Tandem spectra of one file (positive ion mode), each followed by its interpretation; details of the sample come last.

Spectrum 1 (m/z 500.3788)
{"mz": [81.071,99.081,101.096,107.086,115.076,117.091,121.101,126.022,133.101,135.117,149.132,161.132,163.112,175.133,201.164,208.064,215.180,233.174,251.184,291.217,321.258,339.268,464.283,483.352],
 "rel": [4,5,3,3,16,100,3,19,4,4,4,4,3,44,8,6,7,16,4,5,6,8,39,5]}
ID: Likely PPG (8), CC(O)COC(C)COC(C)COC(C)COC(C)COC(C)COC(C)COC(C)CO or a close isomer (C24H50O9, [M+NH4]+). Likely class: Organooxygen compounds. Retention time: 7.7 min.
Assigned peaks: m/z 99.081 C6H11O+; m/z 115.076 C6H11O2+; m/z 117.091 C6H13O2+; m/z 133.101 C10H13+; m/z 161.132 C12H17+; m/z 175.133 C9H19O3+; m/z 201.164 C15H21+; m/z 215.180 C16H23+; m/z 233.174 C12H25O4+; m/z 483.352 C24H51O9+
Ranked candidates for C24H50O9 [M+NH4]+: PPG (8), CC(O)COC(C)COC(C)COC(C)COC(C)COC(C)COC(C)COC(C)CO, p=0.21; none of these, p=0.79

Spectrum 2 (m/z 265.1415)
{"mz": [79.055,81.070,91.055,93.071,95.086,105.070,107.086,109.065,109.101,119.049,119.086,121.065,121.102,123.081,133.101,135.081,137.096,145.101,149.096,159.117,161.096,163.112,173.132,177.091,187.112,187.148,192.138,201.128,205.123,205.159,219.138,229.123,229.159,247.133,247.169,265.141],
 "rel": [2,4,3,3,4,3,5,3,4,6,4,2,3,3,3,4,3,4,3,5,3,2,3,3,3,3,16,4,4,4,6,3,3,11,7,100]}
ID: Tentative composition C13H22NaO4+. Retention time: 7.7 min.
Assigned peaks: m/z 79.055 C6H7+; m/z 81.070 C6H9+; m/z 91.055 C7H7+; m/z 93.071 C7H9+; m/z 95.086 C7H11+; m/z 105.070 C8H9+; m/z 107.086 C8H11+; m/z 109.065 C7H9O+; m/z 109.101 C8H13+; m/z 119.049 C8H7O+; m/z 119.086 C9H11+; m/z 121.065 C8H9O+; m/z 123.081 C8H11O+; m/z 133.101 C10H13+; m/z 135.081 C9H11O+; m/z 137.096 C9H13O+; m/z 145.101 C11H13+; m/z 149.096 C10H13O+; m/z 159.117 C12H15+; m/z 161.096 C11H13O+; m/z 163.112 C11H15O+; m/z 173.132 C13H17+; m/z 177.091 C11H13O2+; m/z 187.112 C13H15O+; m/z 205.123 C13H17O2+; m/z 265.141 precursor

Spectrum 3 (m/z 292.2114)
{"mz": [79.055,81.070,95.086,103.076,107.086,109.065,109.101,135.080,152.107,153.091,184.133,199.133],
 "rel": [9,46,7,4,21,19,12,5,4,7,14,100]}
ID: Tentative composition C14H30NO5+. Retention time: 7.7 min.
Assigned peaks: m/z 79.055 C6H7+; m/z 81.070 C6H9+; m/z 95.086 C7H11+; m/z 107.086 C8H11+; m/z 109.065 C7H9O+; m/z 109.101 C8H13+; m/z 135.080 C9H11O+; m/z 152.107 C9H14NO+; m/z 153.091 C9H13O2+; m/z 199.133 C11H19O3+

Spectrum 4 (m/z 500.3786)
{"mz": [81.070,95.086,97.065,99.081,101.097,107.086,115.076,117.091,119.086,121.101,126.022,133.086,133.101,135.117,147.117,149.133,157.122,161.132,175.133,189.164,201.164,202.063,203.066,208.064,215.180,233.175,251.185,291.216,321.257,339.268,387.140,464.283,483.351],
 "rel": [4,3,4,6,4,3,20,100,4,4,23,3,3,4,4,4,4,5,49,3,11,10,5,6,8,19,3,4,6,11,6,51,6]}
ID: Likely PPG (8), CC(O)COC(C)COC(C)COC(C)COC(C)COC(C)COC(C)COC(C)CO or a close isomer (C24H50O9, [M+NH4]+). Likely class: Organooxygen compounds. Retention time: 7.8 min.
Assigned peaks: m/z 97.065 C6H9O+; m/z 99.081 C6H11O+; m/z 101.097 C6H13O+; m/z 115.076 C6H11O2+; m/z 117.091 C6H13O2+; m/z 135.117 C10H15+; m/z 147.117 C11H15+; m/z 149.133 C11H17+; m/z 161.132 C12H17+; m/z 175.133 C9H19O3+; m/z 201.164 C15H21+; m/z 215.180 C16H23+; m/z 233.175 C12H25O4+
Ranked candidates for C24H50O9 [M+NH4]+: PPG (8), CC(O)COC(C)COC(C)COC(C)COC(C)COC(C)COC(C)COC(C)CO, p=0.21; none of these, p=0.79

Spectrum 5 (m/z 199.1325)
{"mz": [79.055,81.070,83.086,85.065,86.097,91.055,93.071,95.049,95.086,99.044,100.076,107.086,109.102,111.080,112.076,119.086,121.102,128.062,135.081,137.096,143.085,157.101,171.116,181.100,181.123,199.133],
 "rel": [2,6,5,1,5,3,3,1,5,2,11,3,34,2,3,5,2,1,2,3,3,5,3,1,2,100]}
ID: By mass alone: 137.096 C9H13O+, 111.080 C7H11O+, 109.102 C8H13+, 107.086 C8H11+, 99.044 C5H7O2+, 95.086 C7H11+, 93.071 C7H9+, 83.086 C6H11+, 81.070 C6H9+. No formula scored well. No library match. Retention time: 7.8 min.

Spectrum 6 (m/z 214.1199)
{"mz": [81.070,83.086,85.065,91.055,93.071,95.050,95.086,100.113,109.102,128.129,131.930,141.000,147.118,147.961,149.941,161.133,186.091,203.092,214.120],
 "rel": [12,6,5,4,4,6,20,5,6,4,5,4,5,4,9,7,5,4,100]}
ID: Tentative composition C12H17NNaO+. The call may need more than this one scan. Retention time: 7.8 min.
Assigned peaks: m/z 81.070 C6H9+; m/z 83.086 C6H11+; m/z 85.065 C5H9O+; m/z 91.055 C7H7+; m/z 93.071 C7H9+; m/z 95.050 C6H7O+; m/z 95.086 C7H11+; m/z 100.113 C6H14N+; m/z 109.102 C8H13+; m/z 147.118 C11H15+; m/z 161.133 C12H17+; m/z 214.120 precursor

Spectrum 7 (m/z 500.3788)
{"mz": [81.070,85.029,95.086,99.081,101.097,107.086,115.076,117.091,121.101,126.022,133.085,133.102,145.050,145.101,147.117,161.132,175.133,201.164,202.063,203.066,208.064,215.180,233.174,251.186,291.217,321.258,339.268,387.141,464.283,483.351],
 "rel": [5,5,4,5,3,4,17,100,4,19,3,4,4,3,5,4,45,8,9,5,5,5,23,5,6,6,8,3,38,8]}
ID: Likely PPG (8), CC(O)COC(C)COC(C)COC(C)COC(C)COC(C)COC(C)COC(C)CO or a close isomer (C24H50O9, [M+NH4]+). Likely class: Organooxygen compounds. Retention time: 7.9 min.
Assigned peaks: m/z 81.070 C6H9+; m/z 85.029 C4H5O2+; m/z 99.081 C6H11O+; m/z 115.076 C6H11O2+; m/z 117.091 C6H13O2+; m/z 147.117 C11H15+; m/z 161.132 C12H17+; m/z 175.133 C9H19O3+; m/z 201.164 C15H21+; m/z 215.180 C16H23+; m/z 251.186 C12H27O5+
Ranked candidates for C24H50O9 [M+NH4]+: PPG (8), CC(O)COC(C)COC(C)COC(C)COC(C)COC(C)COC(C)COC(C)CO, p=0.21; none of these, p=0.79

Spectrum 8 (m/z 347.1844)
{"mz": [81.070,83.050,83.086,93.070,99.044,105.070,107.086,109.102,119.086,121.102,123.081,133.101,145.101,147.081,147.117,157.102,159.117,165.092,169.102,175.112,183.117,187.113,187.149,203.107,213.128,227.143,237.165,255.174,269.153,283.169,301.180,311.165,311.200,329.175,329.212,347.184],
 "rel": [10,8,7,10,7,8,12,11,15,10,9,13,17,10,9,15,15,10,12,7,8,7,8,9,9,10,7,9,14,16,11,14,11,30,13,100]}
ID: Precursor loses H2O to 329.175, 2 H2O to 311.165, CH2O2 to 301.180, CH2O2 + H2O to 283.169. By mass alone: 169.102 C13H13+, 165.092 C10H13O2+, 159.117 C12H15+, 157.102 C12H13+, 147.117 C11H15+, 145.101 C11H13+, 133.101 C10H13+, 123.081 C8H11O+, 119.086 C9H11+, 109.102 C8H13+, 107.086 C8H11+, 105.070 C8H9+, 99.044 C5H7O2+, 93.070 C7H9+, 83.086 C6H11+, 83.050 C5H7O+, 81.070 C6H9+. No formula scored well. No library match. Retention time: 7.9 min.

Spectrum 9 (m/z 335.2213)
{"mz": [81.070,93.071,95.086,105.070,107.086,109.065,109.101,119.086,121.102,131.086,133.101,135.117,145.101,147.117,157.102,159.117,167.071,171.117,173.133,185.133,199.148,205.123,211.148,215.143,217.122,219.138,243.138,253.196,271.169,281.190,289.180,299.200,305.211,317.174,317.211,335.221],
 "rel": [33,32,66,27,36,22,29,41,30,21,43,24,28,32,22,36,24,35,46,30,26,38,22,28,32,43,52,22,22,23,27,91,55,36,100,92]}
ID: Ion C20H31O4+, likely [M+H]+ of C20H30O4; structure open. Retention time: 8.0 min.
Assigned peaks: m/z 81.070 C6H9+; m/z 93.071 C7H9+; m/z 95.086 C7H11+; m/z 105.070 C8H9+; m/z 107.086 C8H11+; m/z 109.065 C7H9O+; m/z 109.101 C8H13+; m/z 119.086 C9H11+; m/z 131.086 C10H11+; m/z 133.101 C10H13+; m/z 135.117 C10H15+; m/z 145.101 C11H13+; m/z 147.117 C11H15+; m/z 157.102 C12H13+; m/z 159.117 C12H15+; m/z 167.071 C9H11O3+; m/z 171.117 C13H15+; m/z 173.133 C13H17+; m/z 185.133 C14H17+; m/z 199.148 C15H19+; m/z 205.123 C13H17O2+; m/z 215.143 C15H19O+; m/z 217.122 C14H17O2+; m/z 219.138 C14H19O2+; m/z 253.196 C19H25+; m/z 271.169 C18H23O2+; m/z 281.190 C20H25O+; m/z 289.180 C18H25O3+; m/z 305.211 C19H29O3+; m/z 317.211 C20H29O3+; m/z 335.221 precursor

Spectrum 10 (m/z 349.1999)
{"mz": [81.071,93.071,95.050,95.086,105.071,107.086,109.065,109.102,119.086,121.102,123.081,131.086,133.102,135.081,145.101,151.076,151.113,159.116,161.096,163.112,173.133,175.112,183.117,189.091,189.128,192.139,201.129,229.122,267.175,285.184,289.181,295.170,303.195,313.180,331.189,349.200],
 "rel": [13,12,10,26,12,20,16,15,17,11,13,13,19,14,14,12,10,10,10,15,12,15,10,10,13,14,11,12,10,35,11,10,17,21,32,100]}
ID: Precursor loses 2 H2O to 313.180, CH2O2 to 303.195, C2H4O2 to 289.181, CH2O2 + H2O to 285.184. By mass alone: 173.133 C13H17+, 163.112 C11H15O+, 151.113 C10H15O+, 145.101 C11H13+, 135.081 C9H11O+, 133.102 C10H13+, 131.086 C10H11+, 123.081 C8H11O+, 119.086 C9H11+, 109.102 C8H13+, 109.065 C7H9O+, 107.086 C8H11+, 105.071 C8H9+, 95.086 C7H11+, 93.071 C7H9+, 81.071 C6H9+. No formula scored well. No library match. Retention time: 8.0 min.

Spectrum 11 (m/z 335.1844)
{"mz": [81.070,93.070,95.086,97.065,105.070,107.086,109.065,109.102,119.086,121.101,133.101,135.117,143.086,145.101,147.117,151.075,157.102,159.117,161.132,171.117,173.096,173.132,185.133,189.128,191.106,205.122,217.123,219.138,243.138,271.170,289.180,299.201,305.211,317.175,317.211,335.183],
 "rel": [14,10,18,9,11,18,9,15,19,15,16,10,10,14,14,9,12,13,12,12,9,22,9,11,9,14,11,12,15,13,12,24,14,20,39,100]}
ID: Precursor loses H2O to 317.175, CH2O2 to 289.180, CH2O2 + H2O to 271.170, C6H10O5 to 173.132. By mass alone: 173.132 C13H17+, 171.117 C13H15+, 161.132 C12H17+, 159.117 C12H15+, 157.102 C12H13+, 147.117 C11H15+, 145.101 C11H13+, 143.086 C11H11+, 135.117 C10H15+, 133.101 C10H13+, 119.086 C9H11+, 109.102 C8H13+, 109.065 C7H9O+, 107.086 C8H11+, 105.070 C8H9+, 97.065 C6H9O+, 95.086 C7H11+, 93.070 C7H9+, 81.070 C6H9+. No formula scored well. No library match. Retention time: 8.0 min.

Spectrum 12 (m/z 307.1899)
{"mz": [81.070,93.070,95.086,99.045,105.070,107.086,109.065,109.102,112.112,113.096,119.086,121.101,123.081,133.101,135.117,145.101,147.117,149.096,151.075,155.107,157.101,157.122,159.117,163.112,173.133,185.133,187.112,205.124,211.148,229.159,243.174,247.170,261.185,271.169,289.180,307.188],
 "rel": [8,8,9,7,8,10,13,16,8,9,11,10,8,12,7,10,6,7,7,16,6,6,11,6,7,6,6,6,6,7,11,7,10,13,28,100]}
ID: Precursor loses H2O to 289.180, 2 H2O to 271.169, CH2O2 to 261.185, CH2O2 + H2O to 243.174. By mass alone: 173.133 C13H17+, 159.117 C12H15+, 157.101 C12H13+, 155.107 C9H15O2+, 147.117 C11H15+, 145.101 C11H13+, 135.117 C10H15+, 133.101 C10H13+, 123.081 C8H11O+, 119.086 C9H11+, 113.096 C7H13O+, 112.112 C7H14N+, 109.102 C8H13+, 109.065 C7H9O+, 107.086 C8H11+, 105.070 C8H9+, 99.045 C5H7O2+, 95.086 C7H11+, 93.070 C7H9+, 81.070 C6H9+. No formula scored well. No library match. Retention time: 8.0 min.

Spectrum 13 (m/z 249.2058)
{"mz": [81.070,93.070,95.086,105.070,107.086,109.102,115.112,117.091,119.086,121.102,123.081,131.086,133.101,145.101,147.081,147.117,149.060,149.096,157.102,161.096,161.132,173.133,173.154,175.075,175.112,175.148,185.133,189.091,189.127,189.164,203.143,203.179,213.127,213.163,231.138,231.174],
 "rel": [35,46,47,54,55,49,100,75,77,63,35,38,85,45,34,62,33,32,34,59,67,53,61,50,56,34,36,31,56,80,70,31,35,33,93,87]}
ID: Ion C13H29O4+, likely [M+H]+ of C13H28O4; structure open. Retention time: 8.1 min.

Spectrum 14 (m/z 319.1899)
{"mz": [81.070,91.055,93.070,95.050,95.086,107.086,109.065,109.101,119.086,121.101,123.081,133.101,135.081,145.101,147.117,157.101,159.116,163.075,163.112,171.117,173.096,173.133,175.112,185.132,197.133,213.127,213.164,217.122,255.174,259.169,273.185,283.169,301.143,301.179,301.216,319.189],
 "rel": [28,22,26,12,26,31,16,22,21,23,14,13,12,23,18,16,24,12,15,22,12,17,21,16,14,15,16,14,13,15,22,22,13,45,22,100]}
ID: Precursor loses H2O to 301.179, 2 H2O to 283.169, CH2O2 to 273.185, C6H10O4 to 173.133. By mass alone: 173.133 C13H17+, 171.117 C13H15+, 157.101 C12H13+, 147.117 C11H15+, 145.101 C11H13+, 135.081 C9H11O+, 133.101 C10H13+, 123.081 C8H11O+, 119.086 C9H11+, 109.101 C8H13+, 109.065 C7H9O+, 107.086 C8H11+, 95.086 C7H11+, 95.050 C6H7O+, 93.070 C7H9+, 91.055 C7H7+, 81.070 C6H9+. Commonly read as 91.055 (benzyl or tropylium), though other structures fit. No formula scored well. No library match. Retention time: 8.1 min.

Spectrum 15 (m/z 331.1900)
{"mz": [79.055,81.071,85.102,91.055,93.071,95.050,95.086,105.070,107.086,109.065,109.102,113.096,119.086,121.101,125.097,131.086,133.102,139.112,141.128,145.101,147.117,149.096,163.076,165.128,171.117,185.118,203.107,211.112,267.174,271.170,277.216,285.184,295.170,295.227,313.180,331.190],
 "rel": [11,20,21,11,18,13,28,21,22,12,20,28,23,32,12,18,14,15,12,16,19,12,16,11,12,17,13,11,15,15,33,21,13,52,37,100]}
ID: Composition C20H27O4+; not identified further. Retention time: 8.1 min.
Assigned peaks: m/z 79.055 C6H7+; m/z 81.071 C6H9+; m/z 85.102 C6H13+; m/z 91.055 C7H7+; m/z 93.071 C7H9+; m/z 95.050 C6H7O+; m/z 95.086 C7H11+; m/z 105.070 C8H9+; m/z 107.086 C8H11+; m/z 109.065 C7H9O+; m/z 109.102 C8H13+; m/z 113.096 C7H13O+; m/z 119.086 C9H11+; m/z 125.097 C8H13O+; m/z 131.086 C10H11+; m/z 133.102 C10H13+; m/z 139.112 C9H15O+; m/z 141.128 C9H17O+; m/z 145.101 C11H13+; m/z 147.117 C11H15+; m/z 149.096 C10H13O+; m/z 163.076 C10H11O2+; m/z 165.128 C11H17O+; m/z 171.117 C13H15+; m/z 185.118 C10H17O3+; m/z 203.107 C13H15O2+; m/z 211.112 C15H15O+; m/z 267.174 C19H23O+; m/z 271.170 C18H23O2+; m/z 295.170 C20H23O2+; m/z 313.180 C20H25O3+; m/z 331.190 precursor

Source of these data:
Source given for the study: environmental samples
Mass spectrometer: Q Exactive
Preparation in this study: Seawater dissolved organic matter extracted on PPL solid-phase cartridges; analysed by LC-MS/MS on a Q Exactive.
Extract: PPL solid phase extraction
Setting: coastal survey (MBHUI)
Material: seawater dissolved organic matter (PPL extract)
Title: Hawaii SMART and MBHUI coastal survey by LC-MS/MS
Tags: DOM, Hawaii, Non-targeted LC-MS/MS
Repository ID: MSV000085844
